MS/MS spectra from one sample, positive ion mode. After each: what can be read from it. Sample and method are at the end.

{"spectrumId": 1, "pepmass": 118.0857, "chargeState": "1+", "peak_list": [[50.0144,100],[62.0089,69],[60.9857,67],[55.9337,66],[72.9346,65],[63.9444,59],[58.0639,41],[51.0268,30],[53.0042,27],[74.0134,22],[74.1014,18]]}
Tentative composition C5H12NO2+. Some main peaks are unassigned, so the spectrum may be mixed. Elutes at 45 s.

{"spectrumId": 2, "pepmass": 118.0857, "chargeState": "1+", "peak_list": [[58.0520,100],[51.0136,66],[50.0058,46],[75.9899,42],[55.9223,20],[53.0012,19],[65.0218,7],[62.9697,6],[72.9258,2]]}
Ion formula C5H12NO2+; adduct and structure open. Some main peaks are unassigned, so the spectrum may be mixed. Elutes at 47 s.

{"spectrumId": 3, "pepmass": 147.0915, "chargeState": "1+", "peak_list": [[51.0222,100,"C4H3+"],[77.0373,22,"C6H5+"],[63.0220,22,"C5H3+"],[68.9784,17],[79.0387,16],[104.0457,13],[92.0395,13],[52.0259,13],[75.0219,12],[67.0399,11],[65.0367,11],[89.0397,11,"C7H5+"],[53.0371,10,"C4H5+"],[78.0335,9,"C5H4N+"],[131.0552,9],[74.0151,8],[64.0165,7,"C4H2N+"],[50.0140,6],[66.0211,5],[66.0362,5],[76.0156,4],[132.0634,4]]}
[M+H]+ of C9H10N2; best candidate, uncertain: Dimethylbenzimidazole, Cc1cc2nc[nH]c2cc1C. Elutes at 41 s.
Chance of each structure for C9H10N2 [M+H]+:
50% Dimethylbenzimidazole, Cc1cc2nc[nH]c2cc1C
6% 1,3-Dimethylpyrrolo[1,2-a]pyrazine, Cc1cn2cccc2c(C)n1
5% 3,4-Dimethylpyrrolo[1,2-a]pyrazine, Cc1ncc2cccn2c1C
39% none of these

{"spectrumId": 4, "pepmass": 164.0926, "chargeState": "1+", "peak_list": [[66.0206,100],[51.0222,48,"C4H3+"],[93.0286,43],[65.0127,40,"C3HN2+"],[54.0198,31],[67.0281,30,"C3H3N2+"],[53.0142,25,"C2HN2+"],[52.0175,22,"C3H2N+"],[79.0266,21],[88.0136,17],[82.0382,16,"C3H4N3+"],[58.9939,16],[52.0386,16],[77.0138,14,"C4HN2+"],[68.0223,12],[68.0480,12,"C4H6N+"],[89.0353,9],[68.0337,9],[77.0408,7],[55.9341,7],[53.9399,6],[56.9651,6],[96.0426,4],[52.9440,2]]}
[M+H]+ of C7H9N5; best candidate, uncertain: 6-dimethylaminopurine, CN(C)c1ncnc2nc[nH]c12. Elutes at 41 s.
Chance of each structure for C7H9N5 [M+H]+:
54% 6-dimethylaminopurine, CN(C)c1ncnc2nc[nH]c12
46% none of these

{"spectrumId": 5, "pepmass": 164.0926, "chargeState": "1+", "peak_list": [[66.0213,100],[77.0110,59],[93.0314,46],[56.0351,35],[65.0118,33,"C3HN2+"],[53.0249,30],[80.0368,26],[53.0121,25,"C2HN2+"],[119.0341,21,"C5H3N4+"],[91.0374,19],[120.0386,17],[94.0414,17],[67.0284,16,"C3H3N2+"],[92.0213,15],[63.0242,11],[68.0352,11],[81.0417,11],[82.0479,11],[79.0285,8,"C4H3N2+"],[110.0831,8],[55.0271,7],[54.0235,6],[51.0219,4,"C4H3+"],[92.0326,4]]}
Likely 6-dimethylaminopurine, CN(C)c1ncnc2nc[nH]c12 (C7H9N5, [M+H]+). Elutes at 43 s.
Chance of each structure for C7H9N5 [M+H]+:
83% 6-dimethylaminopurine, CN(C)c1ncnc2nc[nH]c12
17% none of these

{"spectrumId": 6, "pepmass": 147.0915, "chargeState": "1+", "peak_list": [[51.0221,100,"C4H3+"],[78.0426,30],[65.0392,27,"C5H5+"],[63.0227,26,"C5H3+"],[77.0391,24,"C6H5+"],[52.0288,23],[91.0558,22],[54.0417,18],[67.0311,10],[64.0139,10],[75.0075,9],[53.0361,7],[62.0153,4]]}
[M+H]+ of C9H10N2; best candidate, uncertain: Dimethylbenzimidazole, Cc1cc2nc[nH]c2cc1C. A better scan would help confirm this. Elutes at 41 s.
Chance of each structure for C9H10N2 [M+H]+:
68% Dimethylbenzimidazole, Cc1cc2nc[nH]c2cc1C
32% none of these

{"spectrumId": 7, "pepmass": 195.1119, "chargeState": "1+", "peak_list": [[70.0507,100],[53.0270,35],[51.0124,20],[71.0531,20],[123.0426,18,"C7H7O2+"],[55.9227,16],[54.0224,15],[69.0190,15],[84.0280,15],[69.9355,12],[68.0346,11],[126.0223,5],[80.0344,4]]}
Likely formula C10H14N2O2 ([M+H]+, ion C10H15N2O2+). A better scan would help confirm this. Elutes at 51 s.

{"spectrumId": 8, "pepmass": 162.0653, "chargeState": "1+", "peak_list": [[52.0070,100],[64.0047,75],[66.0204,52],[51.0116,45],[76.0011,39],[67.0031,23],[52.0197,23],[77.0197,21],[79.0261,19],[120.0314,16],[65.0255,11],[63.0106,10],[89.0174,10],[66.0080,9],[93.0243,7],[104.0269,5],[55.9251,5],[90.0342,5,"C6H4N+"],[67.0150,4],[50.0041,4]]}
Likely formula C8H7N3O ([M+H]+, ion C8H8N3O+). A better scan would help confirm this. Elutes at 49 s.
Chance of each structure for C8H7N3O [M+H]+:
13% 1-([1,2,4]triazolo[1,5-a]pyridin-2-yl)ethanone, CC(=O)c1nc2ccccn2n1
87% none of these

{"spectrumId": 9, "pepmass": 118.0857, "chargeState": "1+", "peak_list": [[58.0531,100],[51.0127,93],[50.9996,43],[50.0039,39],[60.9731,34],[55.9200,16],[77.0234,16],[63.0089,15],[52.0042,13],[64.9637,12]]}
Ion formula C5H12NO2+; adduct and structure open. Some main peaks are unassigned, so the spectrum may be mixed. Elutes at 48 s.

{"spectrumId": 10, "pepmass": 164.0926, "chargeState": "1+", "peak_list": [[66.0204,100],[53.0228,44],[68.0369,34],[65.0133,31,"C3HN2+"],[67.0290,30,"C3H3N2+"],[92.0505,23],[77.0146,20,"C4HN2+"],[63.0238,19],[54.0313,13],[53.0367,12],[79.0301,12,"C4H3N2+"],[64.0026,11],[93.0303,8],[92.0185,7],[52.0171,6,"C3H2N+"],[53.9145,4]]}
Likely 6-dimethylaminopurine, CN(C)c1ncnc2nc[nH]c12 (C7H9N5, [M+H]+). Elutes at 42 s.
Chance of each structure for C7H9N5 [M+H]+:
82% 6-dimethylaminopurine, CN(C)c1ncnc2nc[nH]c12
18% none of these

{"spectrumId": 11, "pepmass": 170.0631, "chargeState": "1+", "peak_list": [[70.9930,100],[53.0387,77,"C4H5+"],[54.0324,49,"C3H4N+"],[57.9877,39],[58.9947,36,"C2H3S+"],[77.0410,35,"C3H9S+"],[103.0552,31,"C8H7+"],[97.0083,19],[52.0267,17],[71.9986,14],[76.0309,13],[68.9808,12],[93.0481,10],[126.0461,8],[51.0263,8],[55.9312,5],[78.0490,5]]}
Likely formula C8H11NOS ([M+H]+, ion C8H12NOS+). Elutes at 42 s.

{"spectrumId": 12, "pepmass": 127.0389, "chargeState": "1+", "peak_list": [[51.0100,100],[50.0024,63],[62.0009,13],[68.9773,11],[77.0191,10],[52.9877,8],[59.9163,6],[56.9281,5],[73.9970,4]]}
Tentative composition C6H7O3+. A better scan would help confirm this. Some main peaks are unassigned, so the spectrum may be mixed. Elutes at 50 s.

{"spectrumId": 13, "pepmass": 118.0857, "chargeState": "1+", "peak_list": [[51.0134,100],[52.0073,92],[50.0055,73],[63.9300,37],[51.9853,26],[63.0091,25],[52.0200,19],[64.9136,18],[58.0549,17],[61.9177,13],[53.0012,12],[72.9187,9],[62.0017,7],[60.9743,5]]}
Tentative composition C5H12NO2+. Some main peaks are unassigned, so the spectrum may be mixed. Elutes at 49 s.

{"spectrumId": 14, "pepmass": 164.0926, "chargeState": "1+", "peak_list": [[66.0072,100],[51.0124,77],[77.0243,70],[67.0296,55,"C3H3N2+"],[52.0058,52],[67.0148,49],[89.0176,43],[68.9635,25],[82.0238,25],[56.0381,24],[65.0240,20],[103.0280,18],[54.0078,17],[50.9972,17],[119.0104,13],[54.0205,13],[94.0216,13],[93.0150,12],[53.0229,10],[58.0523,9],[68.9806,7],[55.9226,6],[65.0022,3]]}
Tentative composition C7H10N5+. Elutes at 49 s.

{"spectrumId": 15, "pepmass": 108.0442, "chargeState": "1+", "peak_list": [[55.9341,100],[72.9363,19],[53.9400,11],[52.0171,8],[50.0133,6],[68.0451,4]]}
Tentative composition C6H6NO+. A better scan would help confirm this. Some main peaks are unassigned, so the spectrum may be mixed. Elutes at 44 s.

{"spectrumId": 16, "pepmass": 170.0631, "chargeState": "1+", "peak_list": [[70.9940,100,"C3H3S+"],[53.0376,85,"C4H5+"],[54.0325,57,"C3H4N+"],[58.9966,46],[77.0386,38,"C6H5+"],[57.9866,34],[51.0224,33,"C4H3+"],[64.0141,32],[97.0042,31],[82.9366,30],[72.9950,28],[95.0658,27],[86.0039,27],[85.0072,26],[66.0322,25,"C4H4N+"],[65.0381,21,"C5H5+"],[55.0547,20,"C4H7+"],[67.0533,20,"C5H7+"],[80.0503,16,"C5H6N+"]]}
Likely formula C8H11NOS ([M+H]+, ion C8H12NOS+). Elutes at 43 s.

{"spectrumId": 17, "pepmass": 164.0926, "chargeState": "1+", "peak_list": [[66.0221,100],[67.0280,26],[53.0144,22,"C2HN2+"],[55.0236,22],[53.0369,19,"C4H5+"],[92.0269,12],[54.0210,11],[54.0313,10],[71.0585,10,"C3H7N2+"],[79.0312,10],[120.0399,9],[51.0228,9,"C4H3+"],[65.0392,9],[77.0380,9],[80.0504,9,"C5H6N+"],[52.0161,9],[55.9341,8],[87.0209,8],[93.0318,7],[65.0134,6,"C3HN2+"],[121.0457,6],[80.0350,4],[108.0428,3]]}
[M+H]+ of C7H9N5; best candidate, uncertain: 6-dimethylaminopurine, CN(C)c1ncnc2nc[nH]c12. Elutes at 42 s.
Chance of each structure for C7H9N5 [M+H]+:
54% 6-dimethylaminopurine, CN(C)c1ncnc2nc[nH]c12
46% none of these

{"spectrumId": 18, "pepmass": 108.0442, "chargeState": "1+", "peak_list": [[50.0148,100],[63.0220,47,"C5H3+"],[75.0091,38],[55.9345,33],[51.0228,24,"C4H3+"],[81.9379,10],[55.0195,8],[62.0044,3]]}
Likely formula C6H5NO ([M+H]+, ion C6H6NO+). Elutes at 41 s.

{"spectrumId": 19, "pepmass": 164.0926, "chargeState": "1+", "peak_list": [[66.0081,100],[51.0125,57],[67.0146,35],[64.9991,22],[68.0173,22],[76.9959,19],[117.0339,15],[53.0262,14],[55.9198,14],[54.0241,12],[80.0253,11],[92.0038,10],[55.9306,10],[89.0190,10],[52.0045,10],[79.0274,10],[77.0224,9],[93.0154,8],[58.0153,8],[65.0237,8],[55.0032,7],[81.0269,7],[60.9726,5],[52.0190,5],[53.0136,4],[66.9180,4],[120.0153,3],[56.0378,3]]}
Ion formula C7H10N5+; adduct and structure open. A better scan would help confirm this. Some main peaks are unassigned, so the spectrum may be mixed. Elutes at 48 s.

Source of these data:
Organism or sample type: Antarctic bacteria
MS platform: Agilent QTOF
Medium: IMA
Title: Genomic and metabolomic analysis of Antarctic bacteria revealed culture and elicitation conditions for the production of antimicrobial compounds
Keywords: Metabolome, Antarctic, Bacteria
MassIVE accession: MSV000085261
